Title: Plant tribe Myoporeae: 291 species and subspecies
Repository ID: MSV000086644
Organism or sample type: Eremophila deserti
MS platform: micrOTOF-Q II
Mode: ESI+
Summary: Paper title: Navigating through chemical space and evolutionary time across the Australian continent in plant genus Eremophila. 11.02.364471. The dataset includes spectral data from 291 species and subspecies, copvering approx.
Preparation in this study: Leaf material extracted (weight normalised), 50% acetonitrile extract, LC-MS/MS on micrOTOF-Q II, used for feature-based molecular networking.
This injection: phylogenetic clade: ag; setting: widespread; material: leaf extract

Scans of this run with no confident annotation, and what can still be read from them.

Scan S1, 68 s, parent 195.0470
• 77.038 — 571 [C6H5+];
• 79.052 — 166;
• 81.070 — 181 [C6H9+];
• 91.054 — 521 [C7H7+];
• 93.071 — 461 [C7H9+];
• 95.055 — 63;
• 103.054 — 231 [C8H7+ loss of C2H4O2S];
• 105.071 — 149 [C8H9+ loss of C2H2O2S];
• 106.067 — 62;
• 117.037 — 58;
• 121.065 — 999 [C8H9O+ loss of C2H2OS];
• 122.066 — 140;
• 131.048 — 105 [C9H7O+ loss of CH4OS];
• 149.059 — 205 [C9H9O2+ loss of CH2S]
Call: Tentative composition C10H11O2S+.

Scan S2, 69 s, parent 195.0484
• 77.038 — 512 [C6H5+];
• 79.054 — 142 [C6H7+];
• 81.070 — 163 [C6H9+];
• 91.056 — 401;
• 93.070 — 289 [C7H9+];
• 94.079 — 84;
• 95.049 — 101 [C6H7O+ loss of C4H4OS];
• 103.054 — 206 [C8H7+ loss of C2H4O2S];
• 105.043 — 108;
• 105.070 — 173 [C8H9+ loss of C2H2O2S];
• 121.066 — 999 [C8H9O+ loss of C2H2OS];
• 131.047 — 122;
• 149.059 — 169 [C9H9O2+ loss of CH2S];
• 159.044 — 71 [C10H7O2+ loss of H4S]
Call: Tentative composition C10H11O2S+.

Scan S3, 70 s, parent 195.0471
• 77.038 — 518 [C6H5+];
• 79.054 — 96 [C6H7+];
• 81.069 — 107 [C6H9+];
• 91.054 — 439 [C7H7+];
• 93.071 — 434 [C7H9+];
• 94.070 — 80;
• 103.055 — 346 [C8H7+ loss of C2H4O2S];
• 104.060 — 50;
• 105.064 — 65;
• 106.076 — 63;
• 121.066 — 999 [C8H9O+ loss of C2H2OS];
• 122.068 — 72;
• 131.044 — 70;
• 149.060 — 279 [C9H9O2+ loss of CH2S]
Call: Tentative composition C10H11O2S+.

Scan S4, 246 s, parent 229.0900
• 67.053 — 132 [C5H7+];
• 71.012 — 92 [C3H3O2+];
• 79.054 — 104 [C6H7+];
• 81.070 — 999 [C6H9+];
• 91.054 — 101 [C7H7+];
• 105.071 — 462 [C8H9+];
• 109.065 — 296 [C7H9O+];
• 111.044 — 504 [C6H7O2+];
• 133.064 — 695 [C9H9O+ loss of C2H8O2S];
• 135.081 — 178 [C9H11O+ loss of C2H6O2S];
• 137.058 — 123 [C8H9O2+ loss of C3H8OS];
• 151.075 — 125 [C9H11O2+ loss of C2H6OS];
• 161.061 — 196 [C10H9O2+ loss of CH8OS];
• 179.073 — 123 [C7H15O3S+ loss of C4H2]
Call: Tentative composition C11H17O3S+. This ion alone may not settle the call.

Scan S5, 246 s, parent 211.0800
• 79.053 — 257 [C6H7+];
• 81.070 — 584 [C6H9+];
• 82.071 — 114;
• 91.053 — 193 [C7H7+];
• 105.070 — 808 [C8H9+];
• 109.062 — 120;
• 115.053 — 105 [C9H7+ loss of C2H8O2S];
• 119.048 — 104 [C8H7O+ loss of C3H8OS];
• 133.066 — 651 [C9H9O+ loss of C2H6OS];
• 135.081 — 999 [C9H11O+ loss of C2H4OS];
• 146.037 — 112;
• 151.076 — 115 [C9H11O2+ loss of C2H4S];
• 161.059 — 484 [C10H9O2+ loss of CH6S];
• 179.072 — 422
Call: Tentative composition C11H15O2S+.

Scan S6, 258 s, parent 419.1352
• 81.071 — 107 [C6H9+];
• 109.068 — 97;
• 133.067 — 74;
• 135.085 — 70;
• 149.096 — 63 [C10H13O+];
• 151.076 — 625 [C9H11O2+];
• 152.077 — 65;
• 161.057 — 125;
• 169.084 — 71 [C9H13O3+];
• 179.071 — 999 [C10H11O3+];
• 180.072 — 151;
• 197.079 — 699 [C10H13O4+];
• 198.089 — 129;
• 239.092 — 194 [C12H15O5+]
Call: Tentative composition C21H23O9+.

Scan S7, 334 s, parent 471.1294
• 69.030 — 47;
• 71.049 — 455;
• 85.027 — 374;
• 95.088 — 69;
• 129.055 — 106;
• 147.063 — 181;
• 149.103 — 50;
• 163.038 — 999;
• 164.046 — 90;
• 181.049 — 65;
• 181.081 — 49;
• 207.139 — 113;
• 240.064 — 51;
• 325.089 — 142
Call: Reads as metal adduct ion.

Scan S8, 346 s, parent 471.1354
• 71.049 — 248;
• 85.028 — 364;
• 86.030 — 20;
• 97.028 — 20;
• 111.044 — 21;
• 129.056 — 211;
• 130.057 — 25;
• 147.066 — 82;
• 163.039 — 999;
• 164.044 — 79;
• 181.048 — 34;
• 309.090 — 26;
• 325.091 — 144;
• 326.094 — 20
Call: Reads as metal adduct ion.

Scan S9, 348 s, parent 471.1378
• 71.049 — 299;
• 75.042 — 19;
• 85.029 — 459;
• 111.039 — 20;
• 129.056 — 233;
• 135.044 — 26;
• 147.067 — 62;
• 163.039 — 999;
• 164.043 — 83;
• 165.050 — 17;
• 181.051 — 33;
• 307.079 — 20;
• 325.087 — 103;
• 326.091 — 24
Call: Reads as metal adduct ion.

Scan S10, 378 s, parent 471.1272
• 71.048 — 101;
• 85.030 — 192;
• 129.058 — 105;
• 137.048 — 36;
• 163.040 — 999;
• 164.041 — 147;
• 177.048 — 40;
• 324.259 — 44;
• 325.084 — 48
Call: Reads as metal adduct ion.

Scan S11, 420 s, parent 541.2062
• 93.072 — 430 [C7H9+];
• 107.086 — 249 [C8H11+];
• 121.101 — 999 [C9H13+];
• 122.101 — 164;
• 139.110 — 193 [C9H15O+];
• 145.046 — 144;
• 149.056 — 132;
• 149.097 — 501 [C10H13O+];
• 167.108 — 781 [C10H15O2+];
• 177.054 — 305 [C10H9O3+];
• 195.066 — 167 [C10H11O4+];
• 293.135 — 177 [C16H21O5+];
• 311.148 — 562 [C16H23O6+];
• 312.158 — 132
Call: Tentative composition C22H37O15+. This ion alone may not settle the call.

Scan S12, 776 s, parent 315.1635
• 69.070 — 42 [C5H9+];
• 79.053 — 129 [C6H7+];
• 81.070 — 123 [C6H9+];
• 93.070 — 489 [C7H9+];
• 95.085 — 249 [C7H11+];
• 107.085 — 582 [C8H11+];
• 108.088 — 43;
• 109.100 — 145 [C8H13+];
• 135.117 — 999 [C10H15+];
• 136.120 — 115;
• 153.127 — 361 [C10H17O+];
• 154.132 — 58;
• 171.141 — 46;
• 213.152 — 155
Call: Tentative composition C13H23N4O5+. This spectrum alone may not be enough to confirm it.

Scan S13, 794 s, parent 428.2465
• 95.050 — 631 [C6H7O+];
• 95.085 — 244 [C7H11+];
• 113.097 — 600 [C7H13O+];
• 175.151 — 280;
• 191.145 — 722 [C13H19O+];
• 201.127 — 999 [C14H17O+];
• 203.142 — 241 [C14H19O+];
• 219.140 — 422 [C14H19O2+];
• 237.148 — 366;
• 297.173 — 893;
• 315.196 — 450;
• 333.198 — 221;
• 375.217 — 550;
• 376.214 — 208
Call: Tentative composition C18H38NO10+. This spectrum alone may not be enough to confirm it.

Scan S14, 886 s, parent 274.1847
• 67.056 — 63 [C5H7+];
• 79.054 — 167 [C6H7+];
• 81.070 — 808 [C6H9+];
• 82.070 — 51;
• 91.059 — 82 [C4H11S+];
• 93.070 — 173 [C7H9+];
• 95.086 — 999 [C7H11+];
• 96.090 — 42;
• 107.086 — 46 [C8H11+];
• 109.103 — 64;
• 121.100 — 118 [C9H13+];
• 135.113 — 121;
• 137.134 — 736 [C10H17+];
• 138.141 — 101
Call: Tentative composition C14H28NO2S+.

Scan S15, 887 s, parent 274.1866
• 67.055 — 107 [C5H7+];
• 69.070 — 40 [C5H9+];
• 77.039 — 24;
• 79.054 — 194 [C6H7+];
• 81.071 — 999 [C6H9+];
• 82.072 — 76;
• 93.070 — 138 [C7H9+];
• 95.086 — 925 [C7H11+];
• 96.089 — 66;
• 107.085 — 67 [C8H11+];
• 109.102 — 39;
• 115.076 — 25;
• 137.133 — 623 [C10H17+];
• 138.136 — 101
Call: Tentative composition C14H28NO2S+.

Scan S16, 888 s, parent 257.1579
• 67.055 — 110 [C5H7+];
• 69.070 — 87 [C5H9+];
• 79.055 — 64 [C6H7+];
• 81.070 — 824 [C6H9+];
• 82.074 — 56;
• 93.071 — 18;
• 95.086 — 999 [C7H11+];
• 96.092 — 56;
• 109.099 — 47;
• 137.133 — 384 [C10H17+];
• 138.138 — 41;
• 155.151 — 18
Call: Tentative composition C14H25O2S+. This ion alone may not settle the call.

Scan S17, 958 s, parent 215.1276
• 77.039 — 225 [C6H5+];
• 79.053 — 238 [C6H7+];
• 81.033 — 999 [C5H5O+];
• 81.069 — 169 [C6H9+];
• 91.054 — 367 [C7H7+];
• 93.071 — 223 [C7H9+];
• 95.085 — 211 [C7H11+];
• 105.071 — 342 [C8H9+];
• 109.066 — 212 [C7H9O+];
• 119.085 — 252 [C9H11+ loss of C2H8O4];
• 121.066 — 166 [C8H9O+ loss of C3H10O3];
• 131.085 — 230 [C10H11+ loss of CH8O4];
• 143.085 — 193 [C11H11+ loss of H8O4];
• 145.102 — 174
Call: Tentative composition C11H19O4+.

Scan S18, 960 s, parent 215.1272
• 77.037 — 152 [C6H5+];
• 79.054 — 165 [C6H7+];
• 81.034 — 999 [C5H5O+];
• 91.054 — 356 [C7H7+];
• 93.069 — 253 [C7H9+];
• 105.070 — 367 [C8H9+];
• 107.088 — 155;
• 117.068 — 130 [C9H9+ loss of C2H10O4];
• 119.086 — 288 [C9H11+ loss of C2H8O4];
• 129.073 — 128;
• 131.089 — 272;
• 133.100 — 162 [C10H13+ loss of CH6O4];
• 143.088 — 148;
• 159.080 — 158
Call: Tentative composition C11H19O4+.

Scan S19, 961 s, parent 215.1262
• 81.033 — 999 [C5H5O+];
• 91.055 — 212 [C7H7+];
• 93.071 — 205 [C7H9+];
• 95.084 — 115 [C7H11+];
• 105.071 — 180 [C8H9+];
• 107.086 — 130 [C8H11+];
• 119.085 — 230 [C9H11+ loss of C2H8O4];
• 121.065 — 140 [C8H9O+ loss of C3H10O3];
• 128.061 — 96;
• 131.083 — 198;
• 133.101 — 98 [C10H13+ loss of CH6O4];
• 145.099 — 185;
• 155.085 — 120;
• 157.096 — 120
Call: Tentative composition C11H19O4+.
